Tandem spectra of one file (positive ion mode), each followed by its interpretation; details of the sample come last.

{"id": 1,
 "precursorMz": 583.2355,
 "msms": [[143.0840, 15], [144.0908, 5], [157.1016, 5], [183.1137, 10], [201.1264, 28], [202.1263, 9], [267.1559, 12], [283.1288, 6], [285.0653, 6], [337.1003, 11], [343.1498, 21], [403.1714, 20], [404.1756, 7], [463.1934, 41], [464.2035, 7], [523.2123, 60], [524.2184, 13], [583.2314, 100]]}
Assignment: Likely formula C26H40O13 ([M+Na]+, ion C26H40NaO13+). Elutes at 302 s.
Assigned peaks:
157.1016 C12H13+
267.1559 C13H24NaO4+
283.1288 C16H20NaO3+
337.1003 C9H21O13+
343.1498 C18H24NaO5+
403.1714 C20H28NaO7+
523.2123 C24H36NaO11+ (C2H4O2 lost)
583.2314 precursor

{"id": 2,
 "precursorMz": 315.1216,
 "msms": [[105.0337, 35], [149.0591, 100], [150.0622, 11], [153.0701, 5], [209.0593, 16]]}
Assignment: Likely formula C18H18O5 ([M+H]+, ion C18H19O5+). This scan alone may not settle the call. Elutes at 291 s.
Assigned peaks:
105.0337 C7H5O+
149.0591 C9H9O2+
153.0701 C12H9+
209.0593 C14H9O2+

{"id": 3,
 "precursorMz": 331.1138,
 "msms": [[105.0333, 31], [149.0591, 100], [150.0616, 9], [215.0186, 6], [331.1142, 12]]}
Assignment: Likely formula C16H20O6 ([M+Na]+, ion C16H20NaO6+). Elutes at 286 s.
Assigned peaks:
105.0333 C7H5O+
331.1142 precursor
Candidates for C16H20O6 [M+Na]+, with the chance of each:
2-[2-(2-prop-2-enoyloxyethoxy)ethoxy]ethyl benzoate, C=CC(=O)OCCOCCOCCOC(=O)c1ccccc1, p=0.09
CCOC(=O)CC1(C2(c3ccccc3)OCCO2)OCCO1, p=0.08
none of these, p=0.83

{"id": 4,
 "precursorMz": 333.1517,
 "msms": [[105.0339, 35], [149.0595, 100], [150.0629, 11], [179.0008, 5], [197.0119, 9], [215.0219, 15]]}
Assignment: Likely Diethylene glycol dibenzoate, O=C(OCCOCCOC(=O)c1ccccc1)c1ccccc1 (C18H18O5, [M+NH4]+). What was isolated is the M+1 isotope of that ion. Elutes at 364 s.

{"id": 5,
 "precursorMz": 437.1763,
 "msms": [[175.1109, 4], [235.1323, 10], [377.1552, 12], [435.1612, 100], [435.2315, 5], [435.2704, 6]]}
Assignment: Likely formula C20H30O9 ([M+Na]+, ion C20H30NaO9+). Elutes at 287 s.

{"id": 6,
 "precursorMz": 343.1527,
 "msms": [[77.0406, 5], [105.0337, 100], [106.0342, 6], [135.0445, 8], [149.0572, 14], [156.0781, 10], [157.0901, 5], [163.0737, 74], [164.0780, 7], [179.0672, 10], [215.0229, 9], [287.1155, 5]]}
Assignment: Tentatively Di(propylene glycol) dibenzoate, CC(COCC(C)OC(=O)c1ccccc1)OC(=O)c1ccccc1 (C20H22O5, [M+H]+). Class: Benzene and substituted derivatives. Elutes at 300 s.
Assigned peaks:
77.0406 C6H5+
105.0337 C7H5O+
135.0445 C8H7O2+
163.0737 C10H11O2+
Candidates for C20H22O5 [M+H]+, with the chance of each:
Di(propylene glycol) dibenzoate, CC(COCC(C)OC(=O)c1ccccc1)OC(=O)c1ccccc1, p=0.58
2-(2-benzoyloxypropoxy)propyl benzoate, CC(COC(=O)c1ccccc1)OCC(C)OC(=O)c1ccccc1, p=0.11
3-(3-benzoyloxypropoxy)propyl benzoate, O=C(OCCCOCCCOC(=O)c1ccccc1)c1ccccc1, p=0.10
2-(1-benzoyloxypropan-2-yloxy)propyl benzoate, CC(COC(=O)c1ccccc1)OC(C)COC(=O)c1ccccc1, p=0.09
none of these, p=0.12

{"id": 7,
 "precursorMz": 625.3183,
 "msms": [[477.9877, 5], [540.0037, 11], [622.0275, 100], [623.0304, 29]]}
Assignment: Tentative composition C30H50NaO12+. This scan alone may not settle the call. Much of the strong signal is not assigned to this ion. Elutes at 349 s.

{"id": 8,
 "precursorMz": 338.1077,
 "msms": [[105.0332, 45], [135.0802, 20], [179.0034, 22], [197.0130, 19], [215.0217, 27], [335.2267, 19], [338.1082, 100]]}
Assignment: Tentative composition C18H18NaO5+. What was isolated is the M+1 isotope of that ion. Elutes at 315 s.

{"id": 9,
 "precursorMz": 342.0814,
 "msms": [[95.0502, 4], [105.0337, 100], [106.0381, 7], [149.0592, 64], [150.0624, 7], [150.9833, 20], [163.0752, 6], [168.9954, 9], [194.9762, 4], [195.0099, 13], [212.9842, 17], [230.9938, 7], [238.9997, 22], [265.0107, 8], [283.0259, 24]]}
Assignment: Reads as calcium adduct ion (CaC17H19N2OCl+). Elutes at 358 s.

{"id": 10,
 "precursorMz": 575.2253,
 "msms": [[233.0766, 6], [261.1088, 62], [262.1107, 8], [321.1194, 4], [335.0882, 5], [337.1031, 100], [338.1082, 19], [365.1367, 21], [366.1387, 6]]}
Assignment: Tentative composition C31H36NaO9+. Elutes at 330 s.
Assigned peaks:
233.0766 C11H14NaO4+
261.1088 C13H18NaO4+
337.1031 C18H18NaO5+

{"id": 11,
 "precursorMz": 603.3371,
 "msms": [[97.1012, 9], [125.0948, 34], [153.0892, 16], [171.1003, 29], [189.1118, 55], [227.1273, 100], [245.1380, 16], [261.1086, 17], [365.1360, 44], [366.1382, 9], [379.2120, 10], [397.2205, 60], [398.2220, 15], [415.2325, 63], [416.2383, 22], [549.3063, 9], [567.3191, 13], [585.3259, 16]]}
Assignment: Tentative composition C30H51O12+. Elutes at 349 s.
Assigned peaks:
97.1012 C7H13+
125.0948 C8H13O+
171.1003 C9H15O3+
189.1118 C9H17O4+
227.1273 C12H19O4+
245.1380 C12H21O5+
379.2120 C21H31O6+
397.2205 C21H33O7+
415.2325 C21H35O8+
549.3063 C30H45O9+ (3 H2O lost)
567.3191 C30H47O10+ (2 H2O lost)
585.3259 C30H49O11+ (H2O lost)

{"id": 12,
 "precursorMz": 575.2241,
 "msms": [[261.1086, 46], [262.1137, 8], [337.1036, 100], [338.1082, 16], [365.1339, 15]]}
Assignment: Tentative composition C31H36NaO9+. Elutes at 297 s.
Assigned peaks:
261.1086 C13H18NaO4+
337.1036 C18H18NaO5+
365.1339 C20H22NaO5+

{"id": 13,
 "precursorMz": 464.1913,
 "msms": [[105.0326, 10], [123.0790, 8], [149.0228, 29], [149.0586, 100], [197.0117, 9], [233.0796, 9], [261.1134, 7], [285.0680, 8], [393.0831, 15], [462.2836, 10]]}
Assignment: Likely formula C23H26O9 ([M+NH4]+, ion C23H30NO9+). Elutes at 311 s.
Assigned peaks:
105.0326 C7H5O+
123.0790 C8H11O+
149.0228 C8H5O3+
149.0586 C9H9O2+
233.0796 C13H13O4+
261.1134 C15H17O4+
Candidates, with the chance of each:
O=C(OCCOCCOCCOCCOCCOc1ccc([N+](=O)[O-])cc1)c1ccccc1 as [M+H]+, p=0.16
O=C(OCCOCCOCCOCCOC(=O)c1ccccc1C(=O)O)c1ccccc1 as [M+NH4]+ (in silico), p=0.09
none of these, p=0.75

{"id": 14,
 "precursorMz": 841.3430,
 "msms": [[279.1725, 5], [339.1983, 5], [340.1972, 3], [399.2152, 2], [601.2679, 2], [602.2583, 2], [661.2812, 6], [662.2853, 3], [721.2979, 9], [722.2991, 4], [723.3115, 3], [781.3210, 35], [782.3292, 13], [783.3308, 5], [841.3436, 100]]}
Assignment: Precursor loses C2H4O2 to 781.3210, C6H12O6 to 661.2812. No formula scored well. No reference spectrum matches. Elutes at 342 s.

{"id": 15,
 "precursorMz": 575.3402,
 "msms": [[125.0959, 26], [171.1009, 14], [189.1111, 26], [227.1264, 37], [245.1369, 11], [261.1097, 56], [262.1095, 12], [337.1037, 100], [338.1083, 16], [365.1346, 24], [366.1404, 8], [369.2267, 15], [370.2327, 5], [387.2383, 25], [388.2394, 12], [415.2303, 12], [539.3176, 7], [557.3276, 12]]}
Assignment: Tentative composition C29H51O11+. Elutes at 343 s.
Assigned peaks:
125.0959 C8H13O+
171.1009 C9H15O3+
189.1111 C9H17O4+
227.1264 C12H19O4+
245.1369 C12H21O5+
261.1097 C15H17O4+
369.2267 C20H33O6+
387.2383 C20H35O7+
415.2303 C21H35O8+
539.3176 C29H47O9+ (2 H2O lost)
557.3276 C29H49O10+ (H2O lost)

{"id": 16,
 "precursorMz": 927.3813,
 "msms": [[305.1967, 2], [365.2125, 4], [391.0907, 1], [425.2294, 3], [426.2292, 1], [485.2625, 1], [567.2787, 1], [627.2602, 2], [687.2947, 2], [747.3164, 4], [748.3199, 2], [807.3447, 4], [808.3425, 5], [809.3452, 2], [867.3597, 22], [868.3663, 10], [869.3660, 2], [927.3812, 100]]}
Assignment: Precursor loses C2H4O2 to 867.3597, C6H12O6 to 747.3164. No formula scored well. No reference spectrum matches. Elutes at 351 s.

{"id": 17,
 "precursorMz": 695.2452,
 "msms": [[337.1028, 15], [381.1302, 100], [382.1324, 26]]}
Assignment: Tentative formulas, best first: C29H43O19+ (91% of fragment height). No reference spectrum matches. Elutes at 351 s.

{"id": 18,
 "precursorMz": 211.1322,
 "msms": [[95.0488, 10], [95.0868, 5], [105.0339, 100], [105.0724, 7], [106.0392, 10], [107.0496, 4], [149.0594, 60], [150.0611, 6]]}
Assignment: Likely formula C12H18O3 ([M+H]+, ion C12H19O3+). This scan alone may not settle the call. Elutes at 297 s.
Assigned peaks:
95.0488 C6H7O+
95.0868 C7H11+
105.0339 C7H5O+
107.0496 C7H7O+
149.0594 C9H9O2+ (C3H10O lost)

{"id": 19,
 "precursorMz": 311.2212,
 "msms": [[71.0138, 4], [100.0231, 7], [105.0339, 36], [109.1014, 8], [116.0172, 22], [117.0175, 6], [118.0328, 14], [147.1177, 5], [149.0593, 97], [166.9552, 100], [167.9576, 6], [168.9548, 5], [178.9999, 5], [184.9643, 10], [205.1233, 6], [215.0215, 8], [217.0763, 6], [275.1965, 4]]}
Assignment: Tentative composition C18H31O4+. This scan alone may not settle the call. Much of the strong signal is not assigned to this ion. Elutes at 300 s.

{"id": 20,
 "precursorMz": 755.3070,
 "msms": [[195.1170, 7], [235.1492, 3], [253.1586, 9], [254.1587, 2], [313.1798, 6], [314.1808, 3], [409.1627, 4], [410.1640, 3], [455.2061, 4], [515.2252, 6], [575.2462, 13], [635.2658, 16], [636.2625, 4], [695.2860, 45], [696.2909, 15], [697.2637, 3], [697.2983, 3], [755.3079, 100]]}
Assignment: Tentative composition C34H52NaO17+. Elutes at 331 s.
Assigned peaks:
235.1492 C18H19+
515.2252 C26H36NaO9+
575.2462 C28H40NaO11+
695.2860 C32H48NaO15+ (C2H4O2 lost)
697.2983 C32H50NaO15+ (C2H2O2 lost)
755.3079 precursor

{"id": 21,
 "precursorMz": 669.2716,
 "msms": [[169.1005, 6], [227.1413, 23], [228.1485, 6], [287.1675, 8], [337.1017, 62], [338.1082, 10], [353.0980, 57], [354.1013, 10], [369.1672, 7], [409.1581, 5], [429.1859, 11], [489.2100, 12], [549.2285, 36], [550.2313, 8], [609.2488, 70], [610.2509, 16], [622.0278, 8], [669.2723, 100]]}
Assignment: Tentative composition C30H46NaO15+. Elutes at 318 s.
Assigned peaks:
287.1675 C18H23O3+
369.1672 C20H26NaO5+
409.1581 C13H29O14+
429.1859 C22H30NaO7+
489.2100 C24H34NaO9+
609.2488 C28H42NaO13+ (C2H4O2 lost)
669.2723 precursor

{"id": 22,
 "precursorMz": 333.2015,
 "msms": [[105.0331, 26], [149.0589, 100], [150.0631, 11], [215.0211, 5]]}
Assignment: Tentative composition C18H30NaO4+. Another ion of the same compound would help confirm this. Elutes at 341 s.

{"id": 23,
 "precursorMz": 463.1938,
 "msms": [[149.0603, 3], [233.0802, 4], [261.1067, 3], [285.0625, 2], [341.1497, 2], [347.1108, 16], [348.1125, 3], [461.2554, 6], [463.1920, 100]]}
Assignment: Likely formula C22H32O9 ([M+Na]+, ion C22H32NaO9+). Elutes at 320 s.
Assigned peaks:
149.0603 C9H9O2+
285.0625 C12H13O8+
347.1108 C16H20NaO7+
463.1920 precursor

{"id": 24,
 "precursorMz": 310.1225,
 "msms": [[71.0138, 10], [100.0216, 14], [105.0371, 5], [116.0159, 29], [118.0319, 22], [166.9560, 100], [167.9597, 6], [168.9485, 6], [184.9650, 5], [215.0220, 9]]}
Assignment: Tentative composition C12H25NO4PS+. Elutes at 301 s.
Assigned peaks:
100.0216 C4H6NS+
105.0371 C4H9OS+
116.0159 C4H6NOS+
118.0319 C4H8NOS+
166.9560 C3H4O4PS+
Candidates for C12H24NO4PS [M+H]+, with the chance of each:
CCCCOP(=O)(OCCCC)SC=CC(=O)NC (in silico), p=0.13
none of these, p=0.87

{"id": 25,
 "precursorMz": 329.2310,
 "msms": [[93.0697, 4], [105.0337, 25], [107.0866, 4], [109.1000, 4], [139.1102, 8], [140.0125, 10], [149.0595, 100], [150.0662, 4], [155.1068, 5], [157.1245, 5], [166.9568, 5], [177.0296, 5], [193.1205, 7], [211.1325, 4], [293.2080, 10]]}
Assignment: Tentatively the lipid FA 18:2;O3 (C18H32O5, [M+H]+). This scan alone may not settle the call. Elutes at 301 s.
Assigned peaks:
93.0697 C7H9+
105.0337 C7H5O+
107.0866 C8H11+
109.1000 C8H13+
139.1102 C9H15O+
149.0595 C9H9O2+
155.1068 C9H15O2+
157.1245 C9H17O2+
211.1325 C12H19O3+

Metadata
Organism or sample type: Homo sapiens
MS platform: maXis
Preparation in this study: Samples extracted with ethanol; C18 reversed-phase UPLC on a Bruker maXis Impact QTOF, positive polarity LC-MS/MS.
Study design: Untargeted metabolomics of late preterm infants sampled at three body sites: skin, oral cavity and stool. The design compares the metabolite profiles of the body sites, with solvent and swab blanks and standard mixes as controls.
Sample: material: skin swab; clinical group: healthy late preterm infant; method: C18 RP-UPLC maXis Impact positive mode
